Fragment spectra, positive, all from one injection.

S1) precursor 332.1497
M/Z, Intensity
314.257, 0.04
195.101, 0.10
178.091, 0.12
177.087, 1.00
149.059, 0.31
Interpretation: Best ion formula, uncertain: C18H22NO5+. This scan alone may not settle the call. Some main peaks are unassigned, so the spectrum may be mixed. tR 258 s.

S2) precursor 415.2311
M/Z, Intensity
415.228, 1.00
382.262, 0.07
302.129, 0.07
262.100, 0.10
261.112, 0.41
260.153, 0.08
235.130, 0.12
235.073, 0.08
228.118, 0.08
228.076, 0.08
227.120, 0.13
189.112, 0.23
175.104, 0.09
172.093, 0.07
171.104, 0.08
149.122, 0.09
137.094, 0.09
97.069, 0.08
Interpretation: No annotation. tR 260 s.

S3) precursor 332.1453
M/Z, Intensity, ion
324.205, 0.07, 
315.120, 0.10, C18H19O5+ loss of NH3
279.232, 0.08, 
253.067, 0.10, 
226.122, 0.07, C15H16NO+ loss of C3H6O4
224.136, 0.06, 
222.158, 0.06, 
194.122, 0.06, 
189.109, 0.06, 
186.042, 0.06, 
177.086, 0.06, 
164.844, 0.06, 
164.063, 0.08, 
150.067, 0.06, 
149.059, 1.00, C9H9O2+ loss of C9H13NO3
117.032, 0.06, 
105.070, 0.06, C8H9+
105.034, 0.06, C7H5O+
Interpretation: Ion C18H22NO5+, likely [M+NH4]+ of C18H18O5; structure open. This scan alone may not settle the call. Confidence 0.86. tR 261 s.
Structure candidates for C18H18O5 [M+NH4]+, most likely first: 0.43 Diethylene glycol dibenzoate, O=C(OCCOCCOC(=O)c1ccccc1)c1ccccc1; 0.57 none of these

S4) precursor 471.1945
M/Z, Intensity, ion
471.189, 0.24, 
469.257, 0.04, 
435.198, 0.06, 
399.266, 0.04, 
301.921, 0.05, 
262.113, 0.22, 
261.110, 1.00, 
259.105, 0.09, 
259.088, 0.08, 
251.142, 0.05, 
235.085, 0.06, 
233.078, 0.23, C11H14NaO4+
167.051, 0.04, 
152.076, 0.04, 
151.098, 0.04, C6H15O4+
143.065, 0.04, 
140.097, 0.04, 
121.066, 0.04, C8H9O+
Interpretation: Ion C24H32NaO8+, likely [M+Na]+ of C24H32O8; structure open. This scan alone may not settle the call. Confidence 0.75. tR 261 s.

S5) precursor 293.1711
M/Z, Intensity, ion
293.171, 1.00, C15H26NaO4+ (precursor)
291.121, 0.06, 
277.196, 0.12, 
270.152, 0.07, 
258.186, 0.06, 
257.040, 0.07, 
252.185, 0.08, 
235.129, 0.41, C12H20NaO3+ loss of C3H6O
205.161, 0.09, C14H21O+ loss of CH5NaO3
189.166, 0.09, C14H21+ loss of CH5NaO4
184.115, 0.06, 
183.102, 0.20, C10H15O3+ loss of C5H11NaO
177.088, 0.06, C9H14NaO2+ loss of C6H12O2
123.043, 0.23, 
121.106, 0.09, 
111.076, 0.08, 
109.102, 0.06, C8H13+ loss of C7H13NaO4
101.025, 0.06, C4H5O3+ loss of C11H21NaO
Interpretation: Best ion formula, uncertain: C15H26NaO4+. Confidence 0.54. tR 261 s.

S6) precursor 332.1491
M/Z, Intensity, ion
285.207, 0.06, 
285.101, 0.07, 
263.086, 0.05, 
211.137, 0.06, 
203.006, 0.05, 
194.122, 0.06, 
189.111, 0.04, C9H17O4+ loss of C9H5NO
179.010, 0.04, 
167.071, 0.05, C9H11O3+ loss of C9H11NO2
150.071, 0.07, 
149.061, 1.00, C9H9O2+ loss of C9H13NO3
149.013, 0.05, 
105.033, 0.08, C7H5O+
94.048, 0.05, C2H8NO3+
Interpretation: Best ion formula, uncertain: C18H22NO5+. Confidence 0.51. tR 262 s.

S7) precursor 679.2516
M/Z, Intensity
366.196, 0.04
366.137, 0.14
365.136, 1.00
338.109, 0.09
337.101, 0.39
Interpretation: Tentative formulas, best first: C33H44O13P+ (score 0.10, explains 100%). tR 262 s.

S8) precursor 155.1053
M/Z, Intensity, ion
155.106, 0.40, C9H15O2+ (precursor)
138.093, 0.05, 
137.098, 0.25, C9H13O+ loss of H2O
131.940, 0.10, 
110.101, 0.09, 
109.103, 1.00, C8H13+ loss of CH2O2
109.063, 0.07, 
109.046, 0.07, 
93.068, 0.05, 
Interpretation: Ion C9H15O2+, likely [M+H]+ of C9H14O2; structure open. This scan alone may not settle the call. Confidence 0.84. tR 262 s.

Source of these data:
Source: Homo sapiens
Instrument: maXis
Study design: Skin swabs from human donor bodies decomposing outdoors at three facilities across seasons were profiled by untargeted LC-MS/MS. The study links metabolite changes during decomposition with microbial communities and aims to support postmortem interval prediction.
Clinical group: deceased
Material: skin swab
Method: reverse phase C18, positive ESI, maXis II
Extract: 80% methanol
Treatment: decomposition of donor body outdoors
Study: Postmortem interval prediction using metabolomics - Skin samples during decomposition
